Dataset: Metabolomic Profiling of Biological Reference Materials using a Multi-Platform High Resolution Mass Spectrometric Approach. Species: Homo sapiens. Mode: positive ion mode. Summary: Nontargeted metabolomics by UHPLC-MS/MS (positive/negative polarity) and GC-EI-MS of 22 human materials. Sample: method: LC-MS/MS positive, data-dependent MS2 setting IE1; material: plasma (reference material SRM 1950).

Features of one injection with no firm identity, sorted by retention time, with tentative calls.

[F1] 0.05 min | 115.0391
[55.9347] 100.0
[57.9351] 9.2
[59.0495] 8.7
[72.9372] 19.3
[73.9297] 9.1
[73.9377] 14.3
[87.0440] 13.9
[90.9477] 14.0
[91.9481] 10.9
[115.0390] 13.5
The ion is C5H7O3+. A better scan would help confirm this. Some main peaks are unassigned, so the spectrum may be mixed.

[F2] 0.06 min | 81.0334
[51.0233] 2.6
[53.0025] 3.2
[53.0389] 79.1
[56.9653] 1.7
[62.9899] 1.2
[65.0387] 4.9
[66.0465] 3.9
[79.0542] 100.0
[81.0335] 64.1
The ion is C5H5O+.

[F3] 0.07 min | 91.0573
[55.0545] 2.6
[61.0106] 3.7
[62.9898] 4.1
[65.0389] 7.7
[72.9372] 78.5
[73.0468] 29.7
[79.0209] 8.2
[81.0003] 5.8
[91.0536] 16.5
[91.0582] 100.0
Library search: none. No formula scored well. Mass differences fit H2O to 73.0468.

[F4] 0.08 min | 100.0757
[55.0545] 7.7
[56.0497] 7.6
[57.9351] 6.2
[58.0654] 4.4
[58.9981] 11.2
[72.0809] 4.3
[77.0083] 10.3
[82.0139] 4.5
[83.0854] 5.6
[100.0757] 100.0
The ion is C5H10NO+.

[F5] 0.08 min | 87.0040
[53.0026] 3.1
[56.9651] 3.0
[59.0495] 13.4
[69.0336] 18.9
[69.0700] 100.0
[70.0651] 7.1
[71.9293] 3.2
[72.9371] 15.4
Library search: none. No formula scored well.

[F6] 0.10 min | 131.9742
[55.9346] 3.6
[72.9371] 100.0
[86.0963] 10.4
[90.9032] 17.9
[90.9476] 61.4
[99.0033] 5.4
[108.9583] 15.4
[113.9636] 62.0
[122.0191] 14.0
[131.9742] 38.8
Likely inorganic or metal-containing ion.

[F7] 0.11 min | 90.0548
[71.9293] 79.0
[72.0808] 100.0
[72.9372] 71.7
Best ion formula, uncertain: C3H8NO2+. Some main peaks are unassigned, so the spectrum may be mixed.

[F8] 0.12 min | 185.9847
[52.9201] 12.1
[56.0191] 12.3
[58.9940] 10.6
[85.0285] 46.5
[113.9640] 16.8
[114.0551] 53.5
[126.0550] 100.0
Reads as iron adduct ion (FeC5H8NO3+). A better scan would help confirm this.
